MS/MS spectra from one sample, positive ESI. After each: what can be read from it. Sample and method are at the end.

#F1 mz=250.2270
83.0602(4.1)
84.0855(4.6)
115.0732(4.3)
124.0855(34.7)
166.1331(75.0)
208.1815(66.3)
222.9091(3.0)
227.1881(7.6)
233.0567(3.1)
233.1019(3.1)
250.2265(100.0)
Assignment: Neutral losses: C3H6 to 208.1815. By mass alone: 83.0602 C4H7N2+. Formula: undetermined. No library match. Retention 2.3 min.

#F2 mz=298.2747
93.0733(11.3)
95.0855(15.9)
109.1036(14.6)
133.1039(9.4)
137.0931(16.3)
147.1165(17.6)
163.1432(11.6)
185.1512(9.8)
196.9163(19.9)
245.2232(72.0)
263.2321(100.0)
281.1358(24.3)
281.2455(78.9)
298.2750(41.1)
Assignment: Fragments: 281.2455 C18H33O2+, 147.1165 C11H15+, 95.0855 C7H11+. Tentative composition C18H36NO2+. Some main peaks are unassigned, so the spectrum may be mixed. Retention 2.3 min.

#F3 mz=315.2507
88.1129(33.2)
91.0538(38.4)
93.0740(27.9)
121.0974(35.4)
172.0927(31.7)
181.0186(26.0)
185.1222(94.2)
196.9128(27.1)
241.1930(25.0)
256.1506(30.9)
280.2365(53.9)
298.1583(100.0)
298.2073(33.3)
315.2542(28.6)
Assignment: Tentative composition C18H35O4+. Some main peaks are unassigned, so the spectrum may be mixed. Retention 2.3 min.

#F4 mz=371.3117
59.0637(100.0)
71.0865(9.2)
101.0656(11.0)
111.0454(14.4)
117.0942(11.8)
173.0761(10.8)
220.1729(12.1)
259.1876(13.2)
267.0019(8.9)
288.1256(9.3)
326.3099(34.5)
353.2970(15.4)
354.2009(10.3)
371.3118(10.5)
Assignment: Tentative composition C22H43O4+. This scan alone may not settle the call. Retention 2.3 min.

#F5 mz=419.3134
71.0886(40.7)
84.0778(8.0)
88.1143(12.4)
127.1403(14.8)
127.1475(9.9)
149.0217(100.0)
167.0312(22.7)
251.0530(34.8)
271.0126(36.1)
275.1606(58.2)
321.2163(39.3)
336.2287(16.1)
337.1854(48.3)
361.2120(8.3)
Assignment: C26H43O4+; most likely C26H42O4 as [M+H]+. No structure assigned. Retention 2.3 min.

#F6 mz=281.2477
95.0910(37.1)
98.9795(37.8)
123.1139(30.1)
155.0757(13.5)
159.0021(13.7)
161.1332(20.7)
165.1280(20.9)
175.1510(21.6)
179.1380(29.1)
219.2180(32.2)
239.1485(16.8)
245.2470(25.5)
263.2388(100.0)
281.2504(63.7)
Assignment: Neutral losses: H2O to 263.2388. Tentative composition C18H33O2+. Retention 2.4 min.

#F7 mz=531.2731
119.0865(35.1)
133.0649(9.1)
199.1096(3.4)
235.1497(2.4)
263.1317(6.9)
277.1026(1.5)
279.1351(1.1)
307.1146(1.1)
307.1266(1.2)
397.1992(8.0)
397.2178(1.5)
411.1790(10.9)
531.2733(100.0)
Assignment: Tentative composition C33H39O6+. Another ion of the same compound would help confirm this. Retention 2.4 min.

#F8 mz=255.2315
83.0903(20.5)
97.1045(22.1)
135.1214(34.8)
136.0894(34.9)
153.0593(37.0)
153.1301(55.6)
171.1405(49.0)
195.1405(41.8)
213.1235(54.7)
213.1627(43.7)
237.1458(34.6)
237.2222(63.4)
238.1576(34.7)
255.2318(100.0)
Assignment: Neutral losses: H2O to 237.2222. C16H31O2+; most likely C16H30O2 as [M+H]+. No structure assigned. Retention 2.4 min.

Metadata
Sample origin: Homo sapiens
Treatment: vehicle control (untreated)
Material: white adipose tissue
Method: positive ion mode
Title: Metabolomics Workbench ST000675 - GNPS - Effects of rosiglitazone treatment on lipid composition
Tags: Metabolomics Workbench, ST000675, MS analysis
Repository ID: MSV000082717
